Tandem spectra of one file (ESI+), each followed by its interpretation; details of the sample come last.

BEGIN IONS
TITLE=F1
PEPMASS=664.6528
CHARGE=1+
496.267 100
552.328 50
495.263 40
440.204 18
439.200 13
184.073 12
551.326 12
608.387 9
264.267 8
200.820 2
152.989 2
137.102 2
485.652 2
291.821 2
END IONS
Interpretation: Ion formula probably C43H86NO3+. Some main peaks are unassigned, so the spectrum may be mixed. Observed at 65.9 min.

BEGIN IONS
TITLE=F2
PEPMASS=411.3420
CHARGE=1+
411.345 100 precursor
95.085 75 C7H11+
155.142 50 C10H19O+
109.101 38 C8H13+
183.173 32 C12H23O+
137.132 16 C10H17+
123.116 10 C9H15+
97.101 7 C7H13+
165.163 6 C12H21+
END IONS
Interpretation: Ion formula probably C25H47O4+. Observed at 65.4 min.

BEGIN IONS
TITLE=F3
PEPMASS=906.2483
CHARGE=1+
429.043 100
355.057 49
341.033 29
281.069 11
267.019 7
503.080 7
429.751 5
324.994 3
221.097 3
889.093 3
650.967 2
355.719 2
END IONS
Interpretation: Reads as siloxane background ion. This scan alone may not settle the call. Estimated probability 0.93. Observed at 65.6 min.

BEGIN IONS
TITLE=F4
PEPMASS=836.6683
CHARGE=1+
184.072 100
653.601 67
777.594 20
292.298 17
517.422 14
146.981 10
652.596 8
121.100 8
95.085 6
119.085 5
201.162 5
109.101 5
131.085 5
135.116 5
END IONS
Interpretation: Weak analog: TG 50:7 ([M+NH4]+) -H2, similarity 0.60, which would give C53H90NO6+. Small ions: 121.100 C9H13+, 119.085 C9H11+, 95.085 C7H11+. Observed at 65.4 min.

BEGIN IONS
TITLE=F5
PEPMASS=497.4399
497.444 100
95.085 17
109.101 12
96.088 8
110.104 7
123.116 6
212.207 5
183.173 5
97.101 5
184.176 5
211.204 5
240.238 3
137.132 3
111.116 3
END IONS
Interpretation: Small ions: 137.132 C10H17+, 123.116 C9H15+, 111.116 C8H15+, 109.101 C8H13+, 97.101 C7H13+, 95.085 C7H11+. Observed at 65.4 min.

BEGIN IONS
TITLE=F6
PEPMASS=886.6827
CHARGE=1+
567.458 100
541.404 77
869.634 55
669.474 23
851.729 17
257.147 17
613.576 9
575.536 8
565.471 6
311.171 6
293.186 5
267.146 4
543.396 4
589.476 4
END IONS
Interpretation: Ion formula C57H92NO6+; adduct and structure open. This scan alone may not settle the call. Observed at 65.8 min.

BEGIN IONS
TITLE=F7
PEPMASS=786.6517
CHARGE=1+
769.630 100 C49H85O6+ (NH3 lost)
519.447 68
465.418 53
439.393 31
569.476 19 C34H65O6+
597.521 15 C40H69O3+
625.536 14 C38H73O6+
541.454 13
513.401 13
467.407 10 C29H55O4+
751.637 8
313.241 8
184.031 7
489.400 6
END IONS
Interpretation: Ion formula probably C49H88NO6+. Estimated probability 0.58. Observed at 65.9 min.

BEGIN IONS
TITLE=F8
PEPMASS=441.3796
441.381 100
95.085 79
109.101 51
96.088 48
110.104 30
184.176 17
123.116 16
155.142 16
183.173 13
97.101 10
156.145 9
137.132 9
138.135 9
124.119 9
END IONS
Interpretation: Small ions: 155.142 C10H19O+, 137.132 C10H17+, 123.116 C9H15+, 109.101 C8H13+, 97.101 C7H13+, 95.085 C7H11+. Observed at 65.4 min.

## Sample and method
Species: Mus musculus
Material: lung
Strain: C57BL/6J
Method: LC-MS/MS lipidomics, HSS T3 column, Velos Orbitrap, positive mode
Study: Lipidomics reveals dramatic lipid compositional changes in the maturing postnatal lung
Tags: lipidomics, metabolomics, lung, development, proteomics
MassIVE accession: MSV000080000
